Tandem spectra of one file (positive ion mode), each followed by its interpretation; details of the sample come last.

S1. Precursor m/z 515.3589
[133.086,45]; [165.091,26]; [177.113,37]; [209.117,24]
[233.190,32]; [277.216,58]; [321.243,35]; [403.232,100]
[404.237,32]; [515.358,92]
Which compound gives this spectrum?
Tentatively CC(C)(C)CC(C)(C)c1ccc(OCCOCCOCCOCCOCCOCCOCCO)cc1 (C28H50O8, [M+H]+). Class: Benzene and substituted derivatives. Retention time: 5.5 min.
Annotated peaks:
- m/z 165.091 C10H13O2+
- m/z 209.117 C12H17O3+
- m/z 233.190 C16H25O+
- m/z 277.216 C18H29O2+
- m/z 321.243 C20H33O3+
- m/z 403.232 C20H35O8+
- m/z 515.358 C28H51O8+ (precursor)
Possible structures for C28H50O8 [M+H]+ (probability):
- CC(C)(C)CC(C)(C)c1ccc(OCCOCCOCCOCCOCCOCCOCCO)cc1 (63%)
- not listed (37%)

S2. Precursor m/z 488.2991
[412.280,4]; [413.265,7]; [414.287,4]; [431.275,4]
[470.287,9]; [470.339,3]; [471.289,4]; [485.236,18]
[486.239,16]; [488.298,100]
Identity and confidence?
Ion formula C26H43NNaO6+; adduct and structure open. Retention time: 3.0 min.

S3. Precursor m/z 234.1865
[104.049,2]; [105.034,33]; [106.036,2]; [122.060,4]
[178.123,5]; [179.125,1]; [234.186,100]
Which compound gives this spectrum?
Tentatively N,N-dibutylbenzamide, CCCCN(CCCC)C(=O)c1ccccc1 (C15H23NO, [M+H]+). Class: Benzene and substituted derivatives. Retention time: 4.5 min.
Annotated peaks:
- m/z 104.049 C7H6N+
- m/z 105.034 C7H5O+
- m/z 122.060 C7H8NO+
- m/z 178.123 C11H16NO+
- m/z 234.186 C15H24NO+ (precursor)
Possible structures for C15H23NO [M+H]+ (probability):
- N,N-dibutylbenzamide, CCCCN(CCCC)C(=O)c1ccccc1 (51%)
- not listed (49%)

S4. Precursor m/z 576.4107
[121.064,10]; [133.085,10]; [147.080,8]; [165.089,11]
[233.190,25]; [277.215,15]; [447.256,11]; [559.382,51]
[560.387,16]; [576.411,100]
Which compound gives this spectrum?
Likely Anapoe-X-114, CC(C)(C)CC(C)(C)c1ccc(OCCOCCOCCOCCOCCOCCOCCOCCO)cc1 (C30H54O9, [M+NH4]+). Class: Benzene and substituted derivatives. Retention time: 5.4 min.
Annotated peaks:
- m/z 121.064 C8H9O+
- m/z 133.085 C6H13O3+ from *CCOCCOCCO
- m/z 147.080 C10H11O+
- m/z 233.190 C16H25O+ from *CCOc1ccc(C(C)(C)CC(C)(C)C)cc1
- m/z 277.215 C18H29O2+ from *CCOCCOc1ccc(C(C)(C)CC(C)(C)C)cc1
- m/z 447.256 C22H39O9+ from *c1ccc(OCCOCCOCCOCCOCCOCCOCCOCCO)cc1
- m/z 559.382 C30H55O9+
- m/z 576.411 C30H58NO9+ (precursor)
Possible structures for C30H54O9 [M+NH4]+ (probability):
- Anapoe-X-114, CC(C)(C)CC(C)(C)c1ccc(OCCOCCOCCOCCOCCOCCOCCOCCO)cc1 (73%)
- CCCCCCCCc1ccc(OCCOCCOCCOCCOCCOCCOCCOCCO)cc1 (4%)
- not listed (23%)

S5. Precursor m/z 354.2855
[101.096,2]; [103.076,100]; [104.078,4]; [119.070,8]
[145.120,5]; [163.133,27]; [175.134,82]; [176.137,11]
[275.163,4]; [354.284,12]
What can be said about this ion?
Tentatively CCCCOCCOCCOCOCCOCCOCCCC (C17H36O6, [M+NH4]+). Class: Organooxygen compounds. Retention time: 4.1 min.
Annotated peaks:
- m/z 103.076 C5H11O2+
- m/z 119.070 C5H11O3+
- m/z 163.133 C8H19O3+
- m/z 175.134 C9H19O3+
- m/z 354.284 C17H40NO6+ (precursor)
Possible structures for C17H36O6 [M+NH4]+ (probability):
- CCCCOCCOCCOCOCCOCCOCCCC (52%)
- CC(C)COCCOCCOCOCCOCCOCC(C)C (8%)
- not listed (40%)

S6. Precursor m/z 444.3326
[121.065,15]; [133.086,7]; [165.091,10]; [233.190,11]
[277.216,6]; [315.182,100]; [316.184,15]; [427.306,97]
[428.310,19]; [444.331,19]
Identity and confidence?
Likely CC(C)(C)CC(C)(C)c1ccc(OCCOCCOCCOCCOCCO)cc1 (C24H42O6, [M+NH4]+). Class: Benzene and substituted derivatives. Retention time: 5.5 min.
Annotated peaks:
- m/z 121.065 C8H9O+
- m/z 165.091 C10H13O2+
- m/z 233.190 C16H25O+ from *CCOc1ccc(C(C)(C)CC(C)(C)C)cc1
- m/z 315.182 C16H27O6+ from *c1ccc(OCCOCCOCCOCCOCCO)cc1
- m/z 427.306 C24H43O6+
- m/z 444.331 C24H46NO6+ (precursor)
Possible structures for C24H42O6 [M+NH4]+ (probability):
- CC(C)(C)CC(C)(C)c1ccc(OCCOCCOCCOCCOCCO)cc1 (75%)
- CCCCCC(C)(C)c1ccc(OCCOCCOCCOCCOCCO)cc1 (5%)
- not listed (20%)

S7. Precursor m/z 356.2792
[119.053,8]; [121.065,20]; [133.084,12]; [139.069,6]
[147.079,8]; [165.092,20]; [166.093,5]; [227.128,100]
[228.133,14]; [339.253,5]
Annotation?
Best ion formula, uncertain: C20H38NO4+. Another ion of the same compound would help confirm this. Retention time: 5.9 min.
Annotated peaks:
- m/z 121.065 C8H9O+
- m/z 227.128 C12H19O4+
- m/z 339.253 C20H35O4+

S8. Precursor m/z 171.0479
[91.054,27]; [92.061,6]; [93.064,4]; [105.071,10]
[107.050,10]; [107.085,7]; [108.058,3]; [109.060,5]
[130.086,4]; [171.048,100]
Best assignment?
C8H11O2S+; most likely C8H10O2S as [M+H]+. No structure assigned. Retention time: 2.9 min.
Annotated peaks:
- m/z 91.054 C7H7+
- m/z 92.061 C7H8+•
- m/z 105.071 C8H9+
- m/z 107.050 C7H7O+
- m/z 107.085 C8H11+
- m/z 108.058 C7H8O+•
- m/z 171.048 C8H11O2S+ (precursor)
Possible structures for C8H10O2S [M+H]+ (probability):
- methyl p-tolyl sulfone, Cc1ccc(S(C)(=O)=O)cc1 (34%)
- 1-methyl-2-methylsulfonylbenzene, Cc1ccccc1S(C)(=O)=O (7%)
- not listed (59%)

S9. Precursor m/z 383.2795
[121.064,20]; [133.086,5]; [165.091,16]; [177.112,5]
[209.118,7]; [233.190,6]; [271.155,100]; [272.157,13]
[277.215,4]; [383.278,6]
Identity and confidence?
Tentatively Triton X-45(n=4), CC(C)(C)CC(C)(C)c1ccc(OCCOCCOCCOCCO)cc1 (C22H38O5, [M+H]+). Class: Benzene and substituted derivatives. Retention time: 5.5 min.
Annotated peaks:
- m/z 121.064 C8H9O+
- m/z 165.091 C10H13O2+
- m/z 209.118 C12H17O3+
- m/z 233.190 C16H25O+
- m/z 271.155 C14H23O5+
- m/z 383.278 C22H39O5+ (precursor)
Possible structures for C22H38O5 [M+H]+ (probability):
- Triton X-45(n=4), CC(C)(C)CC(C)(C)c1ccc(OCCOCCOCCOCCO)cc1 (70%)
- CCCCCC(C)(C)c1ccc(OCCOCCOCCOCCO)cc1 (4%)
- not listed (26%)

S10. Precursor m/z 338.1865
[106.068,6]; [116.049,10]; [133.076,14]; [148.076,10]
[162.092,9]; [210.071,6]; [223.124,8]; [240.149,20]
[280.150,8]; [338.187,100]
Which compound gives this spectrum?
C20H24N3O2+; most likely C20H23N3O2 as [M+H]+. No structure assigned. Retention time: 2.8 min.
Annotated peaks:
- m/z 116.049 C8H6N+
- m/z 133.076 C8H9N2+
- m/z 148.076 C9H10NO+
- m/z 162.092 C10H12NO+
- m/z 223.124 C15H15N2+
- m/z 240.149 C15H18N3+
- m/z 338.187 C20H24N3O2+ (precursor)

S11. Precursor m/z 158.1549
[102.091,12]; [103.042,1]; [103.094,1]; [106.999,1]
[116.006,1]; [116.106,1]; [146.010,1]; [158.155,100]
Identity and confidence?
C9H20NO+; most likely C9H19NO as [M+H]+. No structure assigned. This scan alone may not settle the call. Retention time: 3.3 min.
Annotated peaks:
- m/z 102.091 C5H12NO+
- m/z 158.155 C9H20NO+ (precursor)

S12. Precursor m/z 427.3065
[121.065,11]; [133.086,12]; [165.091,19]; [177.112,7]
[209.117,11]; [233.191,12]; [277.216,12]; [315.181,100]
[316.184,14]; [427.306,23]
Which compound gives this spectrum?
Likely CC(C)(C)CC(C)(C)c1ccc(OCCOCCOCCOCCOCCO)cc1 (C24H42O6, [M+H]+). Class: Benzene and substituted derivatives. Retention time: 5.5 min.
Annotated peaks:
- m/z 121.065 C8H9O+
- m/z 165.091 C10H13O2+
- m/z 209.117 C12H17O3+
- m/z 233.191 C16H25O+ from *CCOc1ccc(C(C)(C)CC(C)(C)C)cc1
- m/z 277.216 C18H29O2+ from *CCOCCOc1ccc(C(C)(C)CC(C)(C)C)cc1
- m/z 315.181 C16H27O6+ from *c1ccc(OCCOCCOCCOCCOCCO)cc1
- m/z 427.306 C24H43O6+ (precursor)
Possible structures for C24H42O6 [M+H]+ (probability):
- CC(C)(C)CC(C)(C)c1ccc(OCCOCCOCCOCCOCCO)cc1 (73%)
- not listed (27%)

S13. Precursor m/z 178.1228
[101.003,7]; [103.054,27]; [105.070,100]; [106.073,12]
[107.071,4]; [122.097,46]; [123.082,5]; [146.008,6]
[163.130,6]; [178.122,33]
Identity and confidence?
Likely N-Phenethylpropionamide, CCC(=O)NCCc1ccccc1 (C11H15NO, [M+H]+). Class: Benzene and substituted derivatives. Retention time: 2.9 min.
Annotated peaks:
- m/z 103.054 C8H7+
- m/z 105.070 C8H9+ from *CCc1ccccc1
- m/z 122.097 C8H12N+ from *NCCc1ccccc1
- m/z 178.122 C11H16NO+ (precursor)
Possible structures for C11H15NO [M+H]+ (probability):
- N-Phenethylpropionamide, CCC(=O)NCCc1ccccc1 (73%)
- not listed (27%)

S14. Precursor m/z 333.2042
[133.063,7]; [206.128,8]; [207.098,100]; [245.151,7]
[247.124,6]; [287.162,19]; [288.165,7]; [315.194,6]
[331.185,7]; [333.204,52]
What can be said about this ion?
C18H30NaO4+; most likely C18H30O4 as [M+Na]+. No structure assigned. Retention time: 5.0 min.
Annotated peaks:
- m/z 133.063 C7H10NaO+
- m/z 207.098 C10H16NaO3+
- m/z 245.151 C14H22NaO2+
- m/z 287.162 C16H24NaO3+
- m/z 315.194 C18H28NaO3+
- m/z 333.204 C18H30NaO4+ (precursor)

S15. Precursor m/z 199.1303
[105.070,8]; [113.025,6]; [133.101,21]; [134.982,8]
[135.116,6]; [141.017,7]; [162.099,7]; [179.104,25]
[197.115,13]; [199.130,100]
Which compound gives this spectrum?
Best ion formula, uncertain: C9H20NaO3+. This scan alone may not settle the call. Retention time: 2.9 min.

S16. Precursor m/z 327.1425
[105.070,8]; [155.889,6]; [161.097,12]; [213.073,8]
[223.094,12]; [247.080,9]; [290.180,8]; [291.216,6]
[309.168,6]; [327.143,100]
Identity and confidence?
Best ion formula, uncertain: C14H24NaO7+. Retention time: 3.1 min.

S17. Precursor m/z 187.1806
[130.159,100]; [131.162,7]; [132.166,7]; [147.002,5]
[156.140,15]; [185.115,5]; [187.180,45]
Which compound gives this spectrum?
Best ion formula, uncertain: C10H23N2O+. This spectrum alone may not be enough to confirm it. Retention time: 3.2 min.
Annotated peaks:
- m/z 130.159 C8H20N+
- m/z 187.180 C10H23N2O+ (precursor)
Possible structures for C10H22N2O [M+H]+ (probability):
- 1,1-dibutyl-3-methylurea, CCCCN(CCCC)C(=O)NC (10%)
- not listed (90%)

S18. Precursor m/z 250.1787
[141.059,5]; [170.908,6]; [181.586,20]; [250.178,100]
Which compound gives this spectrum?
Ion formula C13H25NNaO2+; adduct and structure open. Another ion of the same compound would help confirm this. Retention time: 3.3 min.

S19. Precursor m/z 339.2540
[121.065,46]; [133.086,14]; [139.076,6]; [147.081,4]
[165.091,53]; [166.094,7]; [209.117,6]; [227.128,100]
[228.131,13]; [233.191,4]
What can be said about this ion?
Tentatively CC(C)(C)CC(C)(C)c1ccc(OCCOCCOCCO)cc1 (C20H34O4, [M+H]+). Retention time: 5.6 min.
Annotated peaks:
- m/z 121.065 C8H9O+
- m/z 139.076 C8H11O2+
- m/z 165.091 C10H13O2+
- m/z 209.117 C12H17O3+
- m/z 227.128 C12H19O4+
- m/z 233.191 C16H25O+
Possible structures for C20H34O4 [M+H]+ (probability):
- CC(C)(C)CC(C)(C)c1ccc(OCCOCCOCCO)cc1 (67%)
- CCCCCC(C)(C)c1ccc(OCCOCCOCCO)cc1 (3%)
- not listed (30%)

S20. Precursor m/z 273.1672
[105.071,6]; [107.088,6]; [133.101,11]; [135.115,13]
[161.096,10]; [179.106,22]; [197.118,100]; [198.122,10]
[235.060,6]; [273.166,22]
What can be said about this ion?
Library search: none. Tentative formulas, best first: C12H26NaO5+ (score 0.09, explains 65%). By mass alone: 133.101 C10H13+, 105.071 C8H9+. Retention time: 2.8 min.

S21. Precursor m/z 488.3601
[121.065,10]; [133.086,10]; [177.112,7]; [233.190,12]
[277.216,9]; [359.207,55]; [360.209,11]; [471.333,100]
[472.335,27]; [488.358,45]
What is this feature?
Likely CC(C)(C)CC(C)(C)c1ccc(OCCOCCOCCOCCOCCOCCO)cc1 (C26H46O7, [M+NH4]+). Class: Benzene and substituted derivatives. Retention time: 5.5 min.
Annotated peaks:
- m/z 121.065 C8H9O+
- m/z 233.190 C16H25O+ from *CCOc1ccc(C(C)(C)CC(C)(C)C)cc1
- m/z 359.207 C18H31O7+ from *c1ccc(OCCOCCOCCOCCOCCOCCO)cc1
- m/z 471.333 C26H47O7+
- m/z 488.358 C26H50NO7+ (precursor)
Possible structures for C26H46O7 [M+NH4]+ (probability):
- CC(C)(C)CC(C)(C)c1ccc(OCCOCCOCCOCCOCCOCCO)cc1 (76%)
- not listed (24%)

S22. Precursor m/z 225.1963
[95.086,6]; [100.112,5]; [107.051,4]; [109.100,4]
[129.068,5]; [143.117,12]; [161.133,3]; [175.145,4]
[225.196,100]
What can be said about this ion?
Tentatively Dicyclohexylurea, O=C(NC1CCCCC1)NC1CCCCC1 (C13H24N2O, [M+H]+). Retention time: 3.4 min.
Annotated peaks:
- m/z 95.086 C7H11+
- m/z 100.112 C6H14N+
- m/z 109.100 C8H13+
- m/z 143.117 C7H15N2O+
- m/z 161.133 C12H17+
- m/z 225.196 C13H25N2O+ (precursor)
Possible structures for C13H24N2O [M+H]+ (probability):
- Dicyclohexylurea, O=C(NC1CCCCC1)NC1CCCCC1 (64%)
- not listed (36%)

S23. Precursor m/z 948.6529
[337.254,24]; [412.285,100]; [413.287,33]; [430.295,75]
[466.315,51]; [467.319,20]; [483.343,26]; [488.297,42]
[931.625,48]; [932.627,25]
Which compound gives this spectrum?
Tentatively glycocholic acid, CC(CCC(=O)NCC(=O)O)C1CCC2C3C(O)CC4CC(O)CCC4(C)C3CC(O)C12C or a related isomer (C26H43NO6, [2M+NH4]+). Another ion of the same compound would help confirm this. Retention time: 3.0 min.
Annotated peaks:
- m/z 337.254 C24H33O+
- m/z 412.285 C26H38NO3+
- m/z 430.295 C26H40NO4+
- m/z 483.343 C26H47N2O6+
- m/z 931.625 C52H87N2O12+
- m/z 932.627 C52H88N2O12+•

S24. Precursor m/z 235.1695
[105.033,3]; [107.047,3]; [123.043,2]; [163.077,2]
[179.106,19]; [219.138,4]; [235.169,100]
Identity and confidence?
Likely 3,5-Ditert-butyl-4-hydroxybenzaldehyde, CC(C)(C)c1cc(C=O)cc(C(C)(C)C)c1O (C15H22O2, [M+H]+). Retention time: 5.3 min.
Annotated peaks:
- m/z 105.033 C7H5O+ benzoyl
- m/z 123.043 C7H7O2+
- m/z 179.106 C11H15O2+ from *c1cc(C=O)cc(C(C)(C)C)c1O
- m/z 219.138 C14H19O2+
- m/z 235.169 C15H23O2+ (precursor)
Possible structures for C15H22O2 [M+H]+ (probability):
- 3,5-Ditert-butyl-4-hydroxybenzaldehyde, CC(C)(C)c1cc(C=O)cc(C(C)(C)C)c1O (87%)
- 3,5-Di-tert-butylsalicylaldehyde, CC(C)(C)c1cc(C=O)c(O)c(C(C)(C)C)c1 (5%)
- not listed (8%)

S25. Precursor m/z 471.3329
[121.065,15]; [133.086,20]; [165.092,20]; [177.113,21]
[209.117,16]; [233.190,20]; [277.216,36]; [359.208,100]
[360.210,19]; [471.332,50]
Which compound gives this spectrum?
Tentatively CC(C)(C)CC(C)(C)c1ccc(OCCOCCOCCOCCOCCOCCO)cc1 (C26H46O7, [M+H]+). Class: Benzene and substituted derivatives. Retention time: 5.5 min.
Annotated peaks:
- m/z 121.065 C8H9O+
- m/z 165.092 C10H13O2+
- m/z 209.117 C12H17O3+
- m/z 233.190 C16H25O+
- m/z 277.216 C18H29O2+
- m/z 359.208 C18H31O7+
- m/z 471.332 C26H47O7+ (precursor)
Possible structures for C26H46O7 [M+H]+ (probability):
- CC(C)(C)CC(C)(C)c1ccc(OCCOCCOCCOCCOCCOCCO)cc1 (60%)
- not listed (40%)

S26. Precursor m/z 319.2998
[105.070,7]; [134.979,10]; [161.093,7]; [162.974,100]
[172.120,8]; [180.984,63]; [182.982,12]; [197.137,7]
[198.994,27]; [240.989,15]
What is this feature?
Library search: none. No confident formula. By mass alone: 105.070 C8H9+. Retention time: 4.5 min.

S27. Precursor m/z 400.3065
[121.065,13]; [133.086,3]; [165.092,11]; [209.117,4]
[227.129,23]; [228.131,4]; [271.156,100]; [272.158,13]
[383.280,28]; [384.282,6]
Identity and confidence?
Tentatively Triton X-45(n=4), CC(C)(C)CC(C)(C)c1ccc(OCCOCCOCCOCCO)cc1 (C22H38O5, [M+NH4]+). Class: Benzene and substituted derivatives. Retention time: 5.6 min.
Annotated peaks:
- m/z 121.065 C8H9O+
- m/z 165.092 C10H13O2+
- m/z 227.129 C12H19O4+
- m/z 271.156 C14H23O5+
- m/z 383.280 C22H39O5+
Possible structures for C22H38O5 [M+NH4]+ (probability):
- Triton X-45(n=4), CC(C)(C)CC(C)(C)c1ccc(OCCOCCOCCOCCO)cc1 (67%)
- CCCCCC(C)(C)c1ccc(OCCOCCOCCOCCO)cc1 (3%)
- not listed (30%)

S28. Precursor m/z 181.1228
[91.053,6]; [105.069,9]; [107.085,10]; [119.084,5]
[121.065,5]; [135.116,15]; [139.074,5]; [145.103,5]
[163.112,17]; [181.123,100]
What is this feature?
Tentatively Dihydroactinidiolide, CC1(C)CCCC2(C)OC(=O)C=C12 (C11H16O2, [M+H]+). This scan alone may not settle the call. Retention time: 3.2 min.
Annotated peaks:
- m/z 105.069 C8H9+
- m/z 107.085 C8H11+
- m/z 121.065 C8H9O+
- m/z 135.116 C10H15+
- m/z 163.112 C11H15O+
- m/z 181.123 C11H17O2+ (precursor)
Possible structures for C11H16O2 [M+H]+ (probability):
- Dihydroactinidiolide, CC1(C)CCCC2(C)OC(=O)C=C12 (69%)
- 3,6,6-trimethyl-4,5,7,7a-tetrahydro-1-benzofuran-2-one, CC1=C2CCC(C)(C)CC2OC1=O (6%)
- 3,4-dimethyl-1-oxaspiro[4.5]dec-3-en-2-one, CC1=C(C)C2(CCCCC2)OC1=O (4%)
- not listed (21%)

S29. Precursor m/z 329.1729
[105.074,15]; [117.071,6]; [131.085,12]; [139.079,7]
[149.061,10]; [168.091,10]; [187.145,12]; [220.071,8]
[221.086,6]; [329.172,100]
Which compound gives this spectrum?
Best ion formula, uncertain: C18H26NaO4+. This scan alone may not settle the call. Retention time: 3.0 min.

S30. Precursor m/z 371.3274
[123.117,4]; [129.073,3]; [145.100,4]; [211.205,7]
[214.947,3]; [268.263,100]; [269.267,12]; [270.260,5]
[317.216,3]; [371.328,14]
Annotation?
Best ion formula, uncertain: C21H43N2O3+. Retention time: 3.8 min.
Annotated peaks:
- m/z 123.117 C9H15+
- m/z 145.100 C11H13+
- m/z 211.205 C14H27O+
- m/z 268.263 C17H34NO+
- m/z 371.328 C21H43N2O3+ (precursor)

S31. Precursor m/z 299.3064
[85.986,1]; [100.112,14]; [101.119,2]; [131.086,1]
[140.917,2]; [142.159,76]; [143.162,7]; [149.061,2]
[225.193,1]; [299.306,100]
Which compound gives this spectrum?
Tentatively N,N-dibutyl-2-(dibutylamino)acetamide, CCCCN(CCCC)CC(=O)N(CCCC)CCCC (C18H38N2O, [M+H]+). Class: Carboxylic acids and derivatives. Retention time: 3.4 min.
Annotated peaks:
- m/z 100.112 C6H14N+
- m/z 142.159 C9H20N+
- m/z 299.306 C18H39N2O+ (precursor)
Possible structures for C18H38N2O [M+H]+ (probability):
- N,N-dibutyl-2-(dibutylamino)acetamide, CCCCN(CCCC)CC(=O)N(CCCC)CCCC (54%)
- not listed (46%)

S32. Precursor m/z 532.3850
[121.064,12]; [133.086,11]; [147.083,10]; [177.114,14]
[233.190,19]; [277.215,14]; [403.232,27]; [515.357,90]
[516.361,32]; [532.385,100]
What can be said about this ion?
Likely CC(C)(C)CC(C)(C)c1ccc(OCCOCCOCCOCCOCCOCCOCCO)cc1 (C28H50O8, [M+NH4]+). Class: Benzene and substituted derivatives. Retention time: 5.5 min.
Annotated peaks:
- m/z 121.064 C8H9O+
- m/z 233.190 C16H25O+ from *CCOc1ccc(C(C)(C)CC(C)(C)C)cc1
- m/z 277.215 C18H29O2+ from *CCOCCOc1ccc(C(C)(C)CC(C)(C)C)cc1
- m/z 403.232 C20H35O8+ from *c1ccc(OCCOCCOCCOCCOCCOCCOCCO)cc1
- m/z 515.357 C28H51O8+
- m/z 532.385 C28H54NO8+ (precursor)
Possible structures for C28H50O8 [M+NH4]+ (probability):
- CC(C)(C)CC(C)(C)c1ccc(OCCOCCOCCOCCOCCOCCOCCO)cc1 (75%)
- CCCCCC(C)(C)c1ccc(OCCOCCOCCOCCOCCOCCOCCO)cc1 (4%)
- not listed (21%)

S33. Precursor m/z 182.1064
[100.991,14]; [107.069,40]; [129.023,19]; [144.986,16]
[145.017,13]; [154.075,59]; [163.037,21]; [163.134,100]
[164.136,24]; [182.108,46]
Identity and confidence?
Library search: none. No confident formula. Neutral losses: C2H4 to 154.075. Retention time: 2.8 min.

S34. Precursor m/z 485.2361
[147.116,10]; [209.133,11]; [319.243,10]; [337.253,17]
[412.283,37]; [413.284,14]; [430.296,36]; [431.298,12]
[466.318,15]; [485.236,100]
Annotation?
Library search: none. No confident formula. Retention time: 3.0 min.

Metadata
Source: Cyanobacteria
MS platform: maXis
Dataset: Cyanobacteria Plate 32 33 34
